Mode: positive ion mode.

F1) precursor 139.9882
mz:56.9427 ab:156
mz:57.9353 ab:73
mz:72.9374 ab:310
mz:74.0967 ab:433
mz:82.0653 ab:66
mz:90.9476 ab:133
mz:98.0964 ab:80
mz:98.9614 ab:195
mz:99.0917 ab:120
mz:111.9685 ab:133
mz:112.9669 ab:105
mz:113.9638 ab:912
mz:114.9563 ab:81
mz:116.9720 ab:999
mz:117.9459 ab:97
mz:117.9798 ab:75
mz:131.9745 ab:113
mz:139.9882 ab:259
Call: Likely inorganic or metal-containing ion. Retention time: 6.1 min.

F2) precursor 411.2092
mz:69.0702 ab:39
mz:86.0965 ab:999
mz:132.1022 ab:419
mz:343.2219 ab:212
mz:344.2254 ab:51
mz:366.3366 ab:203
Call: By mass alone: 132.1022 C6H14NO2+, 86.0965 C5H12N+. Retention time: 6.1 min.

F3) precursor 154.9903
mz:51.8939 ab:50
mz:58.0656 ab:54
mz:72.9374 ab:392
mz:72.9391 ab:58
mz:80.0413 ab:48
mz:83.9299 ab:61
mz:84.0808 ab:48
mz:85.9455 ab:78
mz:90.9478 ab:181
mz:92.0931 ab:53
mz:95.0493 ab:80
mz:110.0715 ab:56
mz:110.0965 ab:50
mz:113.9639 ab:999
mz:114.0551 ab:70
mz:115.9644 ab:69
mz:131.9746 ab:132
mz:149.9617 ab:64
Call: Likely inorganic or metal-containing ion. Retention time: 6.1 min.

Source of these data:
Source: Homo sapiens
Acquired on: Q Exactive
Study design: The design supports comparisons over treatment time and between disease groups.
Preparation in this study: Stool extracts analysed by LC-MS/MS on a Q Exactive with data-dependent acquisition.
Time: week 2
Clinical group: Crohn's disease
Material: feces
Study: Untargeted Metabolomics Samples UCSD
